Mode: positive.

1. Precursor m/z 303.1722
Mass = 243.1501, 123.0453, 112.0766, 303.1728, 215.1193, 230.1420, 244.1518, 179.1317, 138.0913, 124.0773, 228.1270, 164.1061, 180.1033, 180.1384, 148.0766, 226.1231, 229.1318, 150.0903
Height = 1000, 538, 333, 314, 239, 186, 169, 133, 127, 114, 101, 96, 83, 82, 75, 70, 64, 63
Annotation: Ion formula probably C17H23N2O3+. Estimated probability 0.67. Retention 5.3 min.
Peak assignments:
  303.1728 precursor
  243.1501 C15H19N2O+ (C2H4O2 lost)
  230.1420 C14H18N2O+•
  228.1270 C14H16N2O+•
  226.1231 C15H16NO+ (C2H7NO2 lost)
  215.1193 C13H15N2O+ (C4H8O2 lost)
  180.1384 C11H18NO+
  180.1033 C10H14NO2+
  179.1317 C11H17NO+•
  148.0766 C9H10NO+
  138.0913 C8H12NO+
  124.0773 C7H10NO+
  123.0453 C7H7O2+
  112.0766 C6H10NO+

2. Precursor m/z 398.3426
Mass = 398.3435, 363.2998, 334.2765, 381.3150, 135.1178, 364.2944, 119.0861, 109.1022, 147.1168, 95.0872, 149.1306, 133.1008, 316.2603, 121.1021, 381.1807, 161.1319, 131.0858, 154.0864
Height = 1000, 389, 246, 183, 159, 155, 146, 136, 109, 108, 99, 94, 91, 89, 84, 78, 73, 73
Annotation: By mass alone: 147.1168 C11H15+, 135.1178 C10H15+, 131.0858 C10H11+, 121.1021 C9H13+, 119.0861 C9H11+, 109.1022 C8H13+. Retention 5.3 min.

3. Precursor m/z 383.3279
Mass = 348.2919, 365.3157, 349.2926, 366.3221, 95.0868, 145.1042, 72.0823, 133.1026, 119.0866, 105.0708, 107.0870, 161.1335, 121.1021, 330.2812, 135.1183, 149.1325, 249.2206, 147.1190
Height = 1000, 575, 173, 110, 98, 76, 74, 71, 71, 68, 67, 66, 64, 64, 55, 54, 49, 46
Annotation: Ion C22H43N2O3+, likely [M+H]+ of C22H42N2O3; structure open. Estimated probability 0.84. Retention 5.4 min.
Peak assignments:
  348.2919 C22H38NO2+ (H2O + NH3 lost)
  330.2812 C22H36NO+ (2 H2O + NH3 lost)
  161.1335 C12H17+
  149.1325 C11H17+
  135.1183 C10H15+
  133.1026 C10H13+
  121.1021 C9H13+
  119.0866 C9H11+
  107.0870 C8H11+
  105.0708 C8H9+
  95.0868 C7H11+

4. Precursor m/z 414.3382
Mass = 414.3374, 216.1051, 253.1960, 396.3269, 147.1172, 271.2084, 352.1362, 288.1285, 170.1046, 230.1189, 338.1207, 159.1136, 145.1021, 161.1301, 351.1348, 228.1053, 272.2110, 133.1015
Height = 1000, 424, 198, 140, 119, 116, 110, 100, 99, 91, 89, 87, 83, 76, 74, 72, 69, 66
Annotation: Ion formula C27H44NO2+; adduct and structure open. Retention 5.4 min.

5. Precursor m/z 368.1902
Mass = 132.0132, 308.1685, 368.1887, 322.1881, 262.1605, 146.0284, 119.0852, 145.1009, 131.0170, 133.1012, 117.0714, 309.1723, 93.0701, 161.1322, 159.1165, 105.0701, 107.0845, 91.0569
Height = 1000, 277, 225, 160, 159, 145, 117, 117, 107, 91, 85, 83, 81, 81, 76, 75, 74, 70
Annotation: Ion C19H30NO4S+, likely [M+H]+ of C19H29NO4S; structure open. Estimated probability 0.88. Retention 5.5 min.
Peak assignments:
  368.1887 precursor
  308.1685 C17H26NO2S+ (C2H4O2 lost)
  262.1605 C19H20N+
  146.0284 C5H8NO2S+
  133.1012 C10H13+
  132.0132 C4H6NO2S+
  131.0170 C5H7O2S+
  117.0714 C9H9+
  105.0701 C8H9+
  93.0701 C7H9+

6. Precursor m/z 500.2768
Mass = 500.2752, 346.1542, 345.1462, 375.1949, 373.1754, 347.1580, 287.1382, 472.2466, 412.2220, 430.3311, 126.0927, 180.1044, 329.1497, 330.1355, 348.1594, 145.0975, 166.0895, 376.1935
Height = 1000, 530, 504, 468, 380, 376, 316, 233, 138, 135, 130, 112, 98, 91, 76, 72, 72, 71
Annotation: Mass differences fit C2H4 to 472.2466. By mass alone: 145.0975 C6H13N2O2+, 126.0927 C7H12NO+. Retention 5.5 min.

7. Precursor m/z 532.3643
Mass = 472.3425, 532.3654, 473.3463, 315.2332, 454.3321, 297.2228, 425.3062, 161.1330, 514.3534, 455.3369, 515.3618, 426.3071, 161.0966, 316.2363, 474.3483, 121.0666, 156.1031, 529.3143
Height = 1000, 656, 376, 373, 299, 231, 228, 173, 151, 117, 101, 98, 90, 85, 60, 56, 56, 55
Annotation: Ion formula probably C31H50NO6+. Estimated probability 0.66. Retention 5.5 min.
Peak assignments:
  532.3654 precursor
  515.3618 C31H49NO5+•
  514.3534 C31H48NO5+ (H2O lost)
  472.3425 C29H46NO4+ (C2H4O2 lost)
  425.3062 C28H41O3+
  315.2332 C21H31O2+
  297.2228 C21H29O+
  161.1330 C12H17+
  161.0966 C11H13O+
  156.1031 C8H14NO2+

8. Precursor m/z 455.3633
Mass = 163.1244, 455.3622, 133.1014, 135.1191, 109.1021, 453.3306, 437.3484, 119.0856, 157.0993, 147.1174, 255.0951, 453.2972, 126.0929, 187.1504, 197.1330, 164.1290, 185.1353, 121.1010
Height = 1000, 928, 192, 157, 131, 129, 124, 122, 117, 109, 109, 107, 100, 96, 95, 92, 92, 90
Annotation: By mass alone: 163.1244 C10H15N2+, 147.1174 C11H15+, 133.1014 C10H13+, 126.0929 C7H12NO+, 119.0856 C9H11+, 109.1021 C8H13+. Retention 5.6 min.

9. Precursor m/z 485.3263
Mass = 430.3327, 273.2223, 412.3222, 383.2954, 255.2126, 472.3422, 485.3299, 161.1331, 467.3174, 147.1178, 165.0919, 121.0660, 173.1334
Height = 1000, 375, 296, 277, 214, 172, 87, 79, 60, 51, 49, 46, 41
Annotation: Ion formula probably C30H45O5+. Some main peaks are unassigned, so the spectrum may be mixed. Retention 5.6 min.

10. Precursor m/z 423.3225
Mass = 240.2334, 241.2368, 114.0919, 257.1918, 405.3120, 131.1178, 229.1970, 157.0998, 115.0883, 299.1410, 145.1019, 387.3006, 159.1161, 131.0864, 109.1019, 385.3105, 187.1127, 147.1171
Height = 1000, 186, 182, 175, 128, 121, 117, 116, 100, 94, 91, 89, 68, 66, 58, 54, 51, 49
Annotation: Ion formula probably C24H43N2O4+. Estimated probability 0.54. Retention 5.7 min.
Peak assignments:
  405.3120 C24H41N2O3+ (H2O lost)
  385.3105 C21H41N2O4+ (C3H2 lost)
  240.2334 C15H30NO+
  229.1970 C17H25+
  187.1127 C13H15O+
  147.1171 C11H15+
  145.1019 C11H13+
  131.1178 C6H15N2O+
  131.0864 C10H11+
  114.0919 C6H12NO+
  109.1019 C8H13+

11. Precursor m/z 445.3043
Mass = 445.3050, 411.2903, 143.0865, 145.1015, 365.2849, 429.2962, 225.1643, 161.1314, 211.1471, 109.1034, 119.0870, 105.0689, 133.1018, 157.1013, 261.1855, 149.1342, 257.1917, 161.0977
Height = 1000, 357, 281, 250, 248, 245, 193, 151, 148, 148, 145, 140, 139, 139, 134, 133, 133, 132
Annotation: By mass alone: 157.1013 C12H13+, 149.1342 C11H17+, 145.1015 C11H13+, 143.0865 C11H11+, 133.1018 C10H13+, 119.0870 C9H11+. Retention 5.7 min.

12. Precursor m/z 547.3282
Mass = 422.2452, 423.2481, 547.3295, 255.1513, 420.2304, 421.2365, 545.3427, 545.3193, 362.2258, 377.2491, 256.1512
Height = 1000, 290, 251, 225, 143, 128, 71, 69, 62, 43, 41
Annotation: Ion formula probably C32H43N4O4+. Estimated probability 0.70. Retention 5.7 min.
Peak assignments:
  547.3295 precursor
  422.2452 C25H32N3O3+
  421.2365 C25H31N3O3+•
  420.2304 C25H30N3O3+
  377.2491 C26H33O2+
  362.2258 C23H28N3O+
  255.1513 C16H19N2O+

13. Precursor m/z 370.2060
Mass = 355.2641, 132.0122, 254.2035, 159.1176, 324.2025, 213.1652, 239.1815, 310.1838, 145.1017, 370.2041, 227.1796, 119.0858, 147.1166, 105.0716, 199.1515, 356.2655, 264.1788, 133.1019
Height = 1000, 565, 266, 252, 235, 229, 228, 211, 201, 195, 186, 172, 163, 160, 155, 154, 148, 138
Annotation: Ion formula probably C19H32NO4S+. Estimated probability 0.61. Retention 5.8 min.
Peak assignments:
  370.2041 precursor
  324.2025 C18H30NO2S+ (CH2O2 lost)
  310.1838 C17H28NO2S+ (C2H4O2 lost)
  264.1788 C16H26NS+
  239.1815 C18H23+
  227.1796 C17H23+
  213.1652 C16H21+
  159.1176 C12H15+
  145.1017 C11H13+
  133.1019 C10H13+
  132.0122 C4H6NO2S+
  119.0858 C9H11+

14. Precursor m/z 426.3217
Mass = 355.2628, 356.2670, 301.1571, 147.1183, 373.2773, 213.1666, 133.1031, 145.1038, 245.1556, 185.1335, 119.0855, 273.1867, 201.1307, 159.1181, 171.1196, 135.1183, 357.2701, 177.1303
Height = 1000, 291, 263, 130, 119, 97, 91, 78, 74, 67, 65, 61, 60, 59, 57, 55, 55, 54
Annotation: Ion formula probably C24H44NO5+. This scan alone may not settle the call. Retention 5.8 min.

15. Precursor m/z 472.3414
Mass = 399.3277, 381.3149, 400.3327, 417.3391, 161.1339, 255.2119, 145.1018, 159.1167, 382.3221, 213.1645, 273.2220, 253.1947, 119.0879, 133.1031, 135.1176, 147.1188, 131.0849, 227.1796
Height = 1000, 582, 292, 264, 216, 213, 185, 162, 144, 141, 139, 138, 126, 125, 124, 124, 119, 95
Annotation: By mass alone: 161.1339 C12H17+, 145.1018 C11H13+, 135.1176 C10H15+. Retention 5.9 min.

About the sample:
Source given for the study: food metagenome
MS platform: maXis
Preparation in this study: Standard ethanol extraction of food; C18 reversed-phase UHPLC, Bruker maXis Impact, positive polarity LC-MS/MS.
Study design: Untargeted LC-MS/MS metabolomics of a plate of diverse complex food samples from the Global FoodOmics project. Each run is a different food item extracted with ethanol; no treatment comparison is designed.
This injection: extract: ethanol; material: food; method: C18 RP-UHPLC, positive polarity, maXis Impact
Project: GFOP - Food - Plate9 complex
